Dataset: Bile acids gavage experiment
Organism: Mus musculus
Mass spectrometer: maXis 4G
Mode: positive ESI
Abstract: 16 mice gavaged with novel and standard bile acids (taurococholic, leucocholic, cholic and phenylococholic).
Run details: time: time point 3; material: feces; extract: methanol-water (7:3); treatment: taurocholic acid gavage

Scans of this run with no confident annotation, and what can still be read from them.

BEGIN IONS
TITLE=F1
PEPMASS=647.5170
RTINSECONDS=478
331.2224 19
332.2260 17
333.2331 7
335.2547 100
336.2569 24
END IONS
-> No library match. Candidate ion formulas, none certain: C35H71N2O8+ (score 0.26, explains 90%).

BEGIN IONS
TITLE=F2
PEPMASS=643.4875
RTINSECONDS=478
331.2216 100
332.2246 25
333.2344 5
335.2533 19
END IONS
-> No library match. Candidate ion formulas, none certain: C35H67N2O8+ (score 0.12, explains 100%).

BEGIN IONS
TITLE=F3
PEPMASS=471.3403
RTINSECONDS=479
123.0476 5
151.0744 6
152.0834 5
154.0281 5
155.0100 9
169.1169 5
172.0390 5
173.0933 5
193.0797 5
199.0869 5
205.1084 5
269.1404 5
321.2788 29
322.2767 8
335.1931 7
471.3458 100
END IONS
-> Best ion formula, uncertain: C28H48NaO4+. This scan alone may not settle the call. Confidence 0.72.
Assigned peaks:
  m/z 152.0834 C9H12O2+•
  m/z 173.0933 C10H14NaO+
  m/z 471.3458 C28H48NaO4+ precursor

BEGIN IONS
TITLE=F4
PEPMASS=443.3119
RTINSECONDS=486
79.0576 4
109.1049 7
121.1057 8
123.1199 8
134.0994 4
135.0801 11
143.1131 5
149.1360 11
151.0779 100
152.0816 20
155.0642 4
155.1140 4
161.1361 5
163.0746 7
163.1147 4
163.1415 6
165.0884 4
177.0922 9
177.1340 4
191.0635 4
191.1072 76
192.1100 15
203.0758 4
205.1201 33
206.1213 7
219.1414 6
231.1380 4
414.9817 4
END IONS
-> Best ion formula, uncertain: C28H43O4+. This scan alone may not settle the call. Much of the strong signal is not assigned to this ion.

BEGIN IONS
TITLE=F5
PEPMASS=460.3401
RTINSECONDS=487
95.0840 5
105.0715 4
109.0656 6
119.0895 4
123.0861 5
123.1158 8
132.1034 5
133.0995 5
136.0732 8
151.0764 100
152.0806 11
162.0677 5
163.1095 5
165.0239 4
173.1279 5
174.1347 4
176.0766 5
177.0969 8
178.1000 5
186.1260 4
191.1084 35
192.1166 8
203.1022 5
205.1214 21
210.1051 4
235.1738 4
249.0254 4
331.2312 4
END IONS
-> C28H46NO4+; most likely C28H42O4 as [M+NH4]+. No structure assigned. Confidence 0.77.
Assigned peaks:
  m/z 109.0656 C7H9O+
  m/z 123.1158 C9H15+
  m/z 151.0764 C9H11O2+
  m/z 191.1084 C12H15O2+
  m/z 205.1214 C13H17O2+

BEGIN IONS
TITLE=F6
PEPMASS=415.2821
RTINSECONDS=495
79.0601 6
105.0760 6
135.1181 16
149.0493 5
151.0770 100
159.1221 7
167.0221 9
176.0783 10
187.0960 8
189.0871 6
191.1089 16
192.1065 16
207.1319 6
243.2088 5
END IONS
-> Best ion formula, uncertain: C26H39O4+. This scan alone may not settle the call. Much of the strong signal is not assigned to this ion.

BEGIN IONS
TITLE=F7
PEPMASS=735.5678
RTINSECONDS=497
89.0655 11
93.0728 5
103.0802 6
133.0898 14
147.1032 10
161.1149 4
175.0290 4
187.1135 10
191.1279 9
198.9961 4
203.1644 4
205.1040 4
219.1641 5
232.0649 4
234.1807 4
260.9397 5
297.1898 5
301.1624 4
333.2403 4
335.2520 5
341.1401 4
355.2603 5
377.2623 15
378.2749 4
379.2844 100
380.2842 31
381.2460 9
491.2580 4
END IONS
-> Best ion formula, uncertain: C42H80NaO8+. This scan alone may not settle the call. Confidence 0.79.
Assigned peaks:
  m/z 187.1135 C13H15O+
  m/z 191.1279 C9H19O4+
  m/z 203.1644 C11H23O3+
  m/z 297.1898 C13H29O7+
  m/z 301.1624 C13H26NaO6+

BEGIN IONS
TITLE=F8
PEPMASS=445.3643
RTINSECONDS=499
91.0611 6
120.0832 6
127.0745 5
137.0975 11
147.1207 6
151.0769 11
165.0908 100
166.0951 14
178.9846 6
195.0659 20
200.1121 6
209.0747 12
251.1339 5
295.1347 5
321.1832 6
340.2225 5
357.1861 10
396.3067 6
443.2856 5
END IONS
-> Best ion formula, uncertain: C29H49O3+. Confidence 0.79.
Assigned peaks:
  m/z 127.0745 C7H11O2+
  m/z 137.0975 C9H13O+
  m/z 165.0908 C10H13O2+

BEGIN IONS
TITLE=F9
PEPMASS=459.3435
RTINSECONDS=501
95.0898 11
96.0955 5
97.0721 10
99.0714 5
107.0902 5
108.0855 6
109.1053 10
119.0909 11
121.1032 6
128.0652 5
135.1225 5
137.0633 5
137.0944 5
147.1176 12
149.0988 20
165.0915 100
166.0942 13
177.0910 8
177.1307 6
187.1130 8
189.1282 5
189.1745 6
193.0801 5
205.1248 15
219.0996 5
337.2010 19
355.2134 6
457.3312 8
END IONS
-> C29H47O4+; most likely C29H46O4 as [M+H]+. No structure assigned. Likely class: Prenol lipids. Confidence 0.71.
Assigned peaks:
  m/z 147.1176 C11H15+
  m/z 165.0915 C10H13O2+
  m/z 177.0910 C11H13O2+
  m/z 187.1130 C13H15O+
  m/z 189.1282 C13H17O+

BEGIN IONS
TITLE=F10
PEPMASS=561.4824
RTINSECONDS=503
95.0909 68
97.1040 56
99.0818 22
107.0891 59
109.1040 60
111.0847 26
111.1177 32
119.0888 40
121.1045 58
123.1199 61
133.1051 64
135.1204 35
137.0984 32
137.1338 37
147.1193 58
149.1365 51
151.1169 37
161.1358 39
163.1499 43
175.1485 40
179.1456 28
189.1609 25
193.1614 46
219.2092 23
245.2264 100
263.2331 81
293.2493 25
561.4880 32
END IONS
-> The ion is C36H65O4+. This scan alone may not settle the call. Much of the strong signal is not assigned to this ion.

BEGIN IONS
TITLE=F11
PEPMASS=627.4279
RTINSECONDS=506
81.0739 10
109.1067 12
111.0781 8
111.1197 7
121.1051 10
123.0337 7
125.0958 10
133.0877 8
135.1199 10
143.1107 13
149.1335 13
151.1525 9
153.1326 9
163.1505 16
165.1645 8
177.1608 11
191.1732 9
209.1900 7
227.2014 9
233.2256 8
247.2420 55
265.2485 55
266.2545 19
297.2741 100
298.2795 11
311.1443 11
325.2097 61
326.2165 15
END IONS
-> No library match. Formula: undetermined. Small ions: 165.1645 C12H21+, 149.1335 C11H17+.

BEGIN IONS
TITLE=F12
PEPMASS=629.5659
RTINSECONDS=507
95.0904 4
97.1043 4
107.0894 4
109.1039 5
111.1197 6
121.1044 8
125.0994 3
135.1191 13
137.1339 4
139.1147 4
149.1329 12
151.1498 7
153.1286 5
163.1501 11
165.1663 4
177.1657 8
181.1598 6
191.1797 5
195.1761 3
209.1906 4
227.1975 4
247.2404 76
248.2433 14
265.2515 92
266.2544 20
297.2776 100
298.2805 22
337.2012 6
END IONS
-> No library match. Formula: undetermined. Small ions: 153.1286 C10H17O+, 149.1329 C11H17+.

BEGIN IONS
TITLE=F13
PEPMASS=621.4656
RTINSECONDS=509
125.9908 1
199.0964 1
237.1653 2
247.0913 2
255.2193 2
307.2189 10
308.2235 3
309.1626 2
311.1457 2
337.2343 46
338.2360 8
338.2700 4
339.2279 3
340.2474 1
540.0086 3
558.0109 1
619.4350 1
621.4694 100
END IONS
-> Best ion formula, uncertain: C35H66NaO7+.
Assigned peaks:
  m/z 337.2343 C18H34NaO4+
  m/z 621.4694 C35H66NaO7+ precursor

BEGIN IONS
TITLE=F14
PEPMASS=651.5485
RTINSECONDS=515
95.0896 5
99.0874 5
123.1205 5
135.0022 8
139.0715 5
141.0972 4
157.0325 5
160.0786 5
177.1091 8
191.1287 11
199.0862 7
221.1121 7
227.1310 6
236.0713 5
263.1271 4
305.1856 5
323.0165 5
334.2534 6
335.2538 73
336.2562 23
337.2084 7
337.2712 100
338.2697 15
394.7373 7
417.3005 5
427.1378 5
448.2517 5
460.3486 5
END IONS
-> The ion is C38H76NaO6+. This scan alone may not settle the call. Confidence 0.90.
Assigned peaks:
  m/z 191.1287 C9H19O4+
  m/z 335.2538 C19H36NaO3+
  m/z 337.2712 C19H38NaO3+

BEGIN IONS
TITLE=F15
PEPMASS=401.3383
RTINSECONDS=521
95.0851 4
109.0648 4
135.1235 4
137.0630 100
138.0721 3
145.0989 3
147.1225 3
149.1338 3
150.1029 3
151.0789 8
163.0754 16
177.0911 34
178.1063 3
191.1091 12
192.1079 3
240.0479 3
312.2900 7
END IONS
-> Best ion formula, uncertain: C27H45O2+. This scan alone may not settle the call. Much of the strong signal is not assigned to this ion.

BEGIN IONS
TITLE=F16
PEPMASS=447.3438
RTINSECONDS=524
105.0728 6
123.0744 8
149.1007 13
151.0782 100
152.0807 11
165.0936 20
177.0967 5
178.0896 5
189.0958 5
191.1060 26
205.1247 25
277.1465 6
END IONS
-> The ion is C28H47O4+. This scan alone may not settle the call. Much of the strong signal is not assigned to this ion.

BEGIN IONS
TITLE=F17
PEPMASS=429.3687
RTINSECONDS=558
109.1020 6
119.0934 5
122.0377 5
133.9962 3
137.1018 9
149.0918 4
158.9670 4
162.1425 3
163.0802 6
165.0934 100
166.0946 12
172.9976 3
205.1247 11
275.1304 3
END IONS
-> Best ion formula, uncertain: C29H49O2+. This scan alone may not settle the call. Much of the strong signal is not assigned to this ion.

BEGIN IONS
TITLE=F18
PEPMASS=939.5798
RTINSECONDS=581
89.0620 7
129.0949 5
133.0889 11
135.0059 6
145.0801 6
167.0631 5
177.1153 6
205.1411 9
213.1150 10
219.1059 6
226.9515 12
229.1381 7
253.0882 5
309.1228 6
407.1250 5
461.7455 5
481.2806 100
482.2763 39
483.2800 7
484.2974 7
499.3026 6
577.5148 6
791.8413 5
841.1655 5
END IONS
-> C56H86NaO6P2+; most likely C28H43O3P as [2M+Na]+. No structure assigned. This ion alone may not settle the call. Confidence 0.74.
Assigned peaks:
  m/z 135.0059 C5H4NaO3+

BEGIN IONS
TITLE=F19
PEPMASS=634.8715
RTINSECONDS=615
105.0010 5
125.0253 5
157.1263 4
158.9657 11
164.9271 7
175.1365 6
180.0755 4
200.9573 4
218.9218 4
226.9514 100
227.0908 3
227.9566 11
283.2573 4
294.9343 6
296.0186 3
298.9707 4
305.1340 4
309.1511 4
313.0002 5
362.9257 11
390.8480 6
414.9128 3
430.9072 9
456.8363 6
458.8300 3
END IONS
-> Reads as inorganic or metal-containing ion. Confidence 0.80.
